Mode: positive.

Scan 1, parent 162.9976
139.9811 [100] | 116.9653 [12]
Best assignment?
Reads as inorganic or metal-containing ion. Confidence 0.80. RT = 850 s

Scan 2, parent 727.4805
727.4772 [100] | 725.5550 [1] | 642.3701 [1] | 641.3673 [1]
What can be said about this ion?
Best ion formula, uncertain: C45H69NaO4P+. This ion alone may not settle the call. RT = 824 s

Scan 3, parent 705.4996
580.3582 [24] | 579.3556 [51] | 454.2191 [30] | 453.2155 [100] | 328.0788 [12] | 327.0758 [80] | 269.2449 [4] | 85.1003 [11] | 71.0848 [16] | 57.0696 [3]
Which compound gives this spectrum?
Best ion formula, uncertain: C45H70O4P+. Confidence 0.67. RT = 794 s.
Peak formulas, by exact mass: m/z 71.0848 C5H11+ | m/z 85.1003 C6H13+ | m/z 327.0758 C18H16O4P+ | m/z 453.2155 C27H34O4P+ | m/z 579.3556 C36H52O4P+
Candidates for C45H69O4P [M+H]+, with the chance of each: tris(2-nonylphenyl) phosphate, CCCCCCCCCc1ccccc1OP(=O)(Oc1ccccc1CCCCCCCCC)Oc1ccccc1CCCCCCCCC 9% | tris[2-(7-methyloctyl)phenyl] phosphate, CC(C)CCCCCCc1ccccc1OP(=O)(Oc1ccccc1CCCCCCC(C)C)Oc1ccccc1CCCCCCC(C)C 7% | tris(4-nonylphenyl) phosphate, CCCCCCCCCc1ccc(OP(=O)(Oc2ccc(CCCCCCCCC)cc2)Oc2ccc(CCCCCCCCC)cc2)cc1 7% | CCCCCCC(C)(C)c1ccc(OP(=O)(Oc2ccc(C(C)(C)CCCCCC)cc2)Oc2ccc(C(C)(C)CCCCCC)cc2)cc1 (in silico) 4% | not listed 73%

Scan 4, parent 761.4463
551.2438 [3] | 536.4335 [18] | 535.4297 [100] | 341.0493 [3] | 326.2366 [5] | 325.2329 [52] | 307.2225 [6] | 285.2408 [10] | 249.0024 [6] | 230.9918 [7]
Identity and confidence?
A weak lead: SQDG 28:0, C37H70O12S, [M+Na]+. Confidence 0.69. RT = 747 s.
Peak formulas, by exact mass: m/z 230.9918 C6H8NaO6S+ | m/z 249.0024 C6H10NaO7S+ | m/z 285.2408 C17H33O3+ | m/z 307.2225 C17H32NaO3+ | m/z 325.2329 C17H34NaO4+

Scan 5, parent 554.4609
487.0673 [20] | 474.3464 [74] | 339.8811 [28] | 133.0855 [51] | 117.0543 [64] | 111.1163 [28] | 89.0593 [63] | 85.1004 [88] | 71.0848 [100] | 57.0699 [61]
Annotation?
Ion C29H64NO8+, likely [M+NH4]+ of C29H60O8; structure open. Confidence 0.79. RT = 630 s.
Peak formulas, by exact mass: m/z 57.0699 C4H9+ | m/z 71.0848 C5H11+ | m/z 85.1004 C6H13+ | m/z 111.1163 C8H15+ | m/z 117.0543 C5H9O3+
Candidates for C29H60O8 [M+NH4]+, with the chance of each: CCCCCCCCCCCCCCCOCCOCCOCCOCCOCCOCCOCCO 30% | not listed 70%

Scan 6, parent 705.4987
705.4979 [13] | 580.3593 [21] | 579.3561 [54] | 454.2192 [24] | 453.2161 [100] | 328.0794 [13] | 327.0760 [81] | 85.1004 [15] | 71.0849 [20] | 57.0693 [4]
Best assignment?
Ion C45H70O4P+, likely [M+H]+ of C45H69O4P; structure open. Class: Organic phosphoric acids and derivatives. Confidence 0.72. RT = 821 s.
Peak formulas, by exact mass: m/z 57.0693 C4H9+ | m/z 71.0849 C5H11+ | m/z 85.1004 C6H13+ | m/z 327.0760 C18H16O4P+ | m/z 453.2161 C27H34O4P+ | m/z 579.3561 C36H52O4P+ | m/z 705.4979 C45H70O4P+ (precursor)
Candidates for C45H69O4P [M+H]+, with the chance of each: tris(4-nonylphenyl) phosphate, CCCCCCCCCc1ccc(OP(=O)(Oc2ccc(CCCCCCCCC)cc2)Oc2ccc(CCCCCCCCC)cc2)cc1 9% | tris(2-nonylphenyl) phosphate, CCCCCCCCCc1ccccc1OP(=O)(Oc1ccccc1CCCCCCCCC)Oc1ccccc1CCCCCCCCC 8% | tris[2-(7-methyloctyl)phenyl] phosphate, CC(C)CCCCCCc1ccccc1OP(=O)(Oc1ccccc1CCCCCCC(C)C)Oc1ccccc1CCCCCCC(C)C 4% | not listed 79%

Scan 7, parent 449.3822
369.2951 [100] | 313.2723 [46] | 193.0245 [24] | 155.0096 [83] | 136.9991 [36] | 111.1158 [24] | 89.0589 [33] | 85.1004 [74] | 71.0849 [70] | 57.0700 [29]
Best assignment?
Best ion formula, uncertain: C25H53O6+. A better scan would help confirm this. RT = 632 s

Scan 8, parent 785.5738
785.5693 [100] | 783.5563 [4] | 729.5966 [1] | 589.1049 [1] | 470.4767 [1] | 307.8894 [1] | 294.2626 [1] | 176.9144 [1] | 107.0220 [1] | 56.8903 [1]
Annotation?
Best ion formula, uncertain: C42H82NaO11+. This ion alone may not settle the call. RT = 754 s

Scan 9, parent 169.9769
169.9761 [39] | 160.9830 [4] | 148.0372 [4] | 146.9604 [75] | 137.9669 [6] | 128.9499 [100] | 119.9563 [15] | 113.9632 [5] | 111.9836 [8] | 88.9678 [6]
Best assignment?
Reads as inorganic or metal-containing ion. Confidence 0.80. RT = 838 s

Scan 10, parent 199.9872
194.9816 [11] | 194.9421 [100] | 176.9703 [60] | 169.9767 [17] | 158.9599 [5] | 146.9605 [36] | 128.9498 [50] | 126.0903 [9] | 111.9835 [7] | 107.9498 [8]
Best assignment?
Reads as inorganic or metal-containing ion. Confidence 0.80. RT = 851 s

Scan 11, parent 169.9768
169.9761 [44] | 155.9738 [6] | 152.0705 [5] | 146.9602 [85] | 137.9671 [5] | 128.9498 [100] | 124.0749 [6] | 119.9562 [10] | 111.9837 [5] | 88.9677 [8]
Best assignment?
Reads as inorganic or metal-containing ion. Confidence 0.80. RT = 839 s

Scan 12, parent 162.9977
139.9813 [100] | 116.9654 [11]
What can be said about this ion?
Reads as inorganic or metal-containing ion. A better scan would help confirm this. Confidence 0.78. RT = 848 s

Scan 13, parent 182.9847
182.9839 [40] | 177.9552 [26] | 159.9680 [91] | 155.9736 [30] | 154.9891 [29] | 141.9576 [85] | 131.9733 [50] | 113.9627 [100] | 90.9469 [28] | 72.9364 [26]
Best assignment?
Reads as inorganic or metal-containing ion. Confidence 0.80. RT = 838 s

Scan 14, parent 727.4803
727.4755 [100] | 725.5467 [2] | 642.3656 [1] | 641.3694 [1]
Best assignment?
Best ion formula, uncertain: C45H69NaO4P+. This ion alone may not settle the call. RT = 826 s

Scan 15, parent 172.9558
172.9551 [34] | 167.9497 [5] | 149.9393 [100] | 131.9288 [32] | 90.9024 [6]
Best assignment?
Reads as inorganic or metal-containing ion. Confidence 0.80. RT = 840 s

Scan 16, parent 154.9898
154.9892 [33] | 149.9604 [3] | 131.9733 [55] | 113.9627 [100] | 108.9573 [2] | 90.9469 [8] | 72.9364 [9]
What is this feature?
Reads as inorganic or metal-containing ion. Confidence 0.80. RT = 839 s

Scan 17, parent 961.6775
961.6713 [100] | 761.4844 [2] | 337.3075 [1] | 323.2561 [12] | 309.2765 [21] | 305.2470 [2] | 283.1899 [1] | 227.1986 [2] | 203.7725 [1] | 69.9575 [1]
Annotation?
Ion C50H98NaO15+, likely [M+Na]+ of C50H98O15; structure open. Class: Glycerolipids. This ion alone may not settle the call. Confidence 0.81. RT = 744 s.
Peak formulas, by exact mass: m/z 227.1986 C14H27O2+ | m/z 309.2765 C20H37O2+ | m/z 323.2561 C20H35O3+ | m/z 337.3075 C22H41O2+ | m/z 961.6713 C50H98NaO15+ (precursor)

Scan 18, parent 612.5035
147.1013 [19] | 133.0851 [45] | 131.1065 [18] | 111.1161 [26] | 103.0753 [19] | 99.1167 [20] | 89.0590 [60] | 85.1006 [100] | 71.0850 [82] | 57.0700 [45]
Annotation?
Tentatively CCCCCCCCCCCCCCCCOCCOCCOCCOCCOCCOCCOCCOCCO or a related isomer (C32H66O9, [M+NH4]+). Class: Organooxygen compounds. Confidence 0.52. RT = 639 s.
Peak formulas, by exact mass: m/z 57.0700 C4H9+ | m/z 71.0850 C5H11+ | m/z 85.1006 C6H13+ | m/z 99.1167 C7H15+ | m/z 103.0753 C5H11O2+ | m/z 111.1161 C8H15+ | m/z 131.1065 C7H15O2+ | m/z 147.1013 C7H15O3+
Candidates for C32H66O9 [M+NH4]+, with the chance of each: CCCCCCCCCCCCCOCC(C)OCC(C)OCC(C)OCCOCCOCCOCCOCCO 16% | CCCCCCCCCCCCCOCCOCCOCCOCCOCCOCCOCCOCCOC(C)C 10% | CCCCCCCCCCCCCCCCOCCOCCOCCOCCOCCOCCOCCOCCO 6% | not listed 68%

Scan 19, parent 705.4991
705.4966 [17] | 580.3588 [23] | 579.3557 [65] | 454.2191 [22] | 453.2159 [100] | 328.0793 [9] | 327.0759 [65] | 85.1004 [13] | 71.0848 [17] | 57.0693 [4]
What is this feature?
Ion C45H70O4P+, likely [M+H]+ of C45H69O4P; structure open. Class: Organic phosphoric acids and derivatives. Confidence 0.72. RT = 823 s.
Peak formulas, by exact mass: m/z 57.0693 C4H9+ | m/z 71.0848 C5H11+ | m/z 85.1004 C6H13+ | m/z 327.0759 C18H16O4P+ | m/z 453.2159 C27H34O4P+ | m/z 579.3557 C36H52O4P+ | m/z 705.4966 C45H70O4P+ (precursor)
Candidates for C45H69O4P [M+H]+, with the chance of each: tris(4-nonylphenyl) phosphate, CCCCCCCCCc1ccc(OP(=O)(Oc2ccc(CCCCCCCCC)cc2)Oc2ccc(CCCCCCCCC)cc2)cc1 9% | tris(2-nonylphenyl) phosphate, CCCCCCCCCc1ccccc1OP(=O)(Oc1ccccc1CCCCCCCCC)Oc1ccccc1CCCCCCCCC 8% | tris[2-(7-methyloctyl)phenyl] phosphate, CC(C)CCCCCCc1ccccc1OP(=O)(Oc1ccccc1CCCCCCC(C)C)Oc1ccccc1CCCCCCC(C)C 4% | not listed 79%

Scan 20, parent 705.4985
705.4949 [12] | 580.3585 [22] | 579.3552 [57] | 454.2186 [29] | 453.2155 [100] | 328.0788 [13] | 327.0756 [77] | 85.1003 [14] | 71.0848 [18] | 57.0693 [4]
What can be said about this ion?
Ion C45H70O4P+, likely [M+H]+ of C45H69O4P; structure open. Class: Organic phosphoric acids and derivatives. Confidence 0.72. RT = 808 s.
Peak formulas, by exact mass: m/z 71.0848 C5H11+ | m/z 85.1003 C6H13+ | m/z 327.0756 C18H16O4P+ | m/z 453.2155 C27H34O4P+ | m/z 579.3552 C36H52O4P+ | m/z 705.4949 C45H70O4P+ (precursor)
Candidates for C45H69O4P [M+H]+, with the chance of each: tris(4-nonylphenyl) phosphate, CCCCCCCCCc1ccc(OP(=O)(Oc2ccc(CCCCCCCCC)cc2)Oc2ccc(CCCCCCCCC)cc2)cc1 9% | tris(2-nonylphenyl) phosphate, CCCCCCCCCc1ccccc1OP(=O)(Oc1ccccc1CCCCCCCCC)Oc1ccccc1CCCCCCCCC 8% | tris[2-(7-methyloctyl)phenyl] phosphate, CC(C)CCCCCCc1ccccc1OP(=O)(Oc1ccccc1CCCCCCC(C)C)Oc1ccccc1CCCCCCC(C)C 4% | not listed 79%

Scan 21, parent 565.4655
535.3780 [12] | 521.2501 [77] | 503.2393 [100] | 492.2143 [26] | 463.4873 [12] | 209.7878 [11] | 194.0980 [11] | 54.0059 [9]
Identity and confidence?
Composition C31H65O8+; not identified further. A better scan would help confirm this. RT = 654 s

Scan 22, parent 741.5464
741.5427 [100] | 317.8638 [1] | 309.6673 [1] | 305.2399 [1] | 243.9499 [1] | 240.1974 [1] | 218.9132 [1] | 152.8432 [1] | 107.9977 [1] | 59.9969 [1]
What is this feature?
Best ion formula, uncertain: C40H78NaO10+. This ion alone may not settle the call. RT = 759 s

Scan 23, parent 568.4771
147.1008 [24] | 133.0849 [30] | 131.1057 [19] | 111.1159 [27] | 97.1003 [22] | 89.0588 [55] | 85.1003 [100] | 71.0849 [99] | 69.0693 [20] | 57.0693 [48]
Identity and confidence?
Ion C30H66NO8+, likely [M+NH4]+ of C30H62O8; structure open. Class: Organooxygen compounds. Confidence 0.97. RT = 641 s.
Peak formulas, by exact mass: m/z 57.0693 C4H9+ | m/z 69.0693 C5H9+ | m/z 71.0849 C5H11+ | m/z 85.1003 C6H13+ | m/z 97.1003 C7H13+ | m/z 111.1159 C8H15+ | m/z 131.1057 C7H15O2+ | m/z 147.1008 C7H15O3+
Candidates for C30H62O8 [M+NH4]+, with the chance of each: CCCCCCCCCCCCCOCC(C)OCC(C)OCC(C)OCCOCCOCCOCCO 20% | CCCCCCCCCCCCCOCCOCCOCCOCCOCCOCCOCCOC(C)C 5% | not listed 75%

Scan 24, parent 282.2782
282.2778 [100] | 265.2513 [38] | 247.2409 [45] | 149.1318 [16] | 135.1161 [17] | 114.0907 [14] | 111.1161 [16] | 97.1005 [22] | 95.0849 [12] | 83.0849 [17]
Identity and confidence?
A weak lead: FA 18:1 amide, C18H35NO, [M+H]+. Confidence 0.53. RT = 634 s.
Peak formulas, by exact mass: m/z 83.0849 C6H11+ | m/z 95.0849 C7H11+ | m/z 97.1005 C7H13+ | m/z 111.1161 C8H15+ | m/z 114.0907 C6H12NO+ | m/z 135.1161 C10H15+ | m/z 149.1318 C11H17+ | m/z 247.2409 C18H31+ | m/z 265.2513 C18H33O+ | m/z 282.2778 C18H36NO+ (precursor)

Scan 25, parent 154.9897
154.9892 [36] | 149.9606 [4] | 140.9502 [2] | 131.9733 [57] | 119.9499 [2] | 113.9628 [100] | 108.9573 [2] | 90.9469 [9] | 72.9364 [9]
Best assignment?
Reads as inorganic or metal-containing ion. Confidence 0.80. RT = 841 s

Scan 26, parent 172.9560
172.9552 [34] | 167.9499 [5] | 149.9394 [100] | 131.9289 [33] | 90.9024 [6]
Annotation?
Reads as inorganic or metal-containing ion. Confidence 0.80. RT = 837 s

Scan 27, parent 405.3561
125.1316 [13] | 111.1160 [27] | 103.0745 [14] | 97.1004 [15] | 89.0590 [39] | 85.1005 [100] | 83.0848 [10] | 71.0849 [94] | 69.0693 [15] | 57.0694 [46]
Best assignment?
Ion C23H49O5+, likely [M+H]+ of C23H48O5; structure open. Confidence 0.80. RT = 635 s.
Peak formulas, by exact mass: m/z 57.0694 C4H9+ | m/z 69.0693 C5H9+ | m/z 71.0849 C5H11+ | m/z 83.0848 C6H11+ | m/z 85.1005 C6H13+ | m/z 97.1004 C7H13+ | m/z 103.0745 C5H11O2+ | m/z 111.1160 C8H15+ | m/z 125.1316 C9H17+

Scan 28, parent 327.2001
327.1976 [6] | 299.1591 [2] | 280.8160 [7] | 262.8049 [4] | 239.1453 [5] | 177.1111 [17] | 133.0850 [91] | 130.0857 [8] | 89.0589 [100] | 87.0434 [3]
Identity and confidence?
[M+H]+ of C14H30O8; best candidate, uncertain: heptaethylene glycol, OCCOCCOCCOCCOCCOCCOCCO. Class: Organooxygen compounds. Confidence 0.55. RT = 847 s.
Peak formulas, by exact mass: m/z 89.0589 C4H9O2+ | m/z 133.0850 C6H13O3+ | m/z 177.1111 C8H17O4+ | m/z 327.1976 C14H31O8+ (precursor)
Candidates for C14H30O8 [M+H]+, with the chance of each: heptaethylene glycol, OCCOCCOCCOCCOCCOCCOCCO 55% | not listed 45%

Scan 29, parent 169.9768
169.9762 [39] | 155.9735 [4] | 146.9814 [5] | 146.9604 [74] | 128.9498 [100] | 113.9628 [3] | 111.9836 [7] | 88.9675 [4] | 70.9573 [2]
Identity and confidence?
Reads as inorganic or metal-containing ion. Confidence 0.80. RT = 852 s

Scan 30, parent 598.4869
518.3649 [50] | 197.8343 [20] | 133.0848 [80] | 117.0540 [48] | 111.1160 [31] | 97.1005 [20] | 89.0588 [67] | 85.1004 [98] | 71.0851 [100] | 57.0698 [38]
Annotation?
Ion C31H68NO9+, likely [M+NH4]+ of C31H64O9; structure open. Confidence 0.89. RT = 627 s.
Peak formulas, by exact mass: m/z 57.0698 C4H9+ | m/z 71.0851 C5H11+ | m/z 85.1004 C6H13+ | m/z 97.1005 C7H13+ | m/z 111.1160 C8H15+ | m/z 117.0540 C5H9O3+
Candidates for C31H64O9 [M+NH4]+, with the chance of each: CCCCCCCCCCCCCCCOCCOCCOCCOCCOCCOCCOCCOCCO 46% | CCCCCCCCCCOCCOCCOCCOCCOCCOCCOCCOCCOCCCCC 4% | CCCCCCCCCCOCCOCCOCCOCCOCCOCCOCCOCCOCC(C)CC 4% | not listed 46%

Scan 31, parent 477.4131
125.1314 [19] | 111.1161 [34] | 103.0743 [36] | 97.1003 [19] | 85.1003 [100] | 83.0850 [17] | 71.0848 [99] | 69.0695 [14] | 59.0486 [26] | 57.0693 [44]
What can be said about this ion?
Best ion formula, uncertain: C27H57O6+. Confidence 0.53. RT = 661 s.
Peak formulas, by exact mass: m/z 57.0693 C4H9+ | m/z 59.0486 C3H7O+ | m/z 69.0695 C5H9+ | m/z 71.0848 C5H11+ | m/z 83.0850 C6H11+ | m/z 85.1003 C6H13+ | m/z 97.1003 C7H13+ | m/z 103.0743 C5H11O2+ | m/z 111.1161 C8H15+ | m/z 125.1314 C9H17+
Candidates for C27H56O6 [M+H]+, with the chance of each: CCCCCCCCCCCCCCOCC(C)OCC(C)OCC(C)OCCOCCO 6% | CCCCCCCCCCCCOCC(C)OCC(C)OCC(C)OCC(C)OCC(C)O (in silico) 5% | CCCCCCCCCCCCCOCC(C)OCC(C)OCC(C)OCC(C)OCCO (in silico) 4% | not listed 85%

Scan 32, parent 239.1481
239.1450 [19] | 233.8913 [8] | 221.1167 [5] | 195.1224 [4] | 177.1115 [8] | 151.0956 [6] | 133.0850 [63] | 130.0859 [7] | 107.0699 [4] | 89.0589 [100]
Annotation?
Likely pentaethylene glycol, OCCOCCOCCOCCOCCO or a close isomer (C10H22O6, [M+H]+). Class: Organooxygen compounds. Confidence 0.79. RT = 846 s.
Peak formulas, by exact mass: m/z 89.0589 C4H9O2+ | m/z 107.0699 C4H11O3+ | m/z 133.0850 C6H13O3+ | m/z 151.0956 C6H15O4+ | m/z 177.1115 C8H17O4+ | m/z 239.1450 C10H23O6+ (precursor)
Candidates for C10H22O6 [M+H]+, with the chance of each: pentaethylene glycol, OCCOCCOCCOCCOCCO 44% | not listed 56%

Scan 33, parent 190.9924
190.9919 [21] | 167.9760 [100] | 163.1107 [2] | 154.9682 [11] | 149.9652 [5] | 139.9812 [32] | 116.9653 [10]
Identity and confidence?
Reads as inorganic or metal-containing ion. Confidence 0.80. RT = 850 s

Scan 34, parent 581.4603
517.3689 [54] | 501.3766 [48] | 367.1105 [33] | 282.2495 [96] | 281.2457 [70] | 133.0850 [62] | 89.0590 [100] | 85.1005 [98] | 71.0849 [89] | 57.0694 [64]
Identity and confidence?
Best ion formula, uncertain: C31H65O9+. Confidence 0.61. RT = 627 s.
Peak formulas, by exact mass: m/z 57.0694 C4H9+ | m/z 71.0849 C5H11+ | m/z 85.1005 C6H13+ | m/z 281.2457 C18H33O2+ | m/z 501.3766 C28H53O7+
Candidates for C31H64O9 [M+H]+, with the chance of each: CCCCCCCCCCCCCCCOCCOCCOCCOCCOCCOCCOCCOCCO 17% | CCCCCCCCCCCCCOCC(C)OCC(C)OCCOCCOCCOCCOCCOCCO 10% | CCCCCCCCCCCCOCC(C)OCC(C)OCC(C)OCCOCCOCCOCCOCCO 6% | not listed 67%

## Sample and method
Source given for the study: environmental samples
Mass spectrometer: LTQ Orbitrap Elite
Study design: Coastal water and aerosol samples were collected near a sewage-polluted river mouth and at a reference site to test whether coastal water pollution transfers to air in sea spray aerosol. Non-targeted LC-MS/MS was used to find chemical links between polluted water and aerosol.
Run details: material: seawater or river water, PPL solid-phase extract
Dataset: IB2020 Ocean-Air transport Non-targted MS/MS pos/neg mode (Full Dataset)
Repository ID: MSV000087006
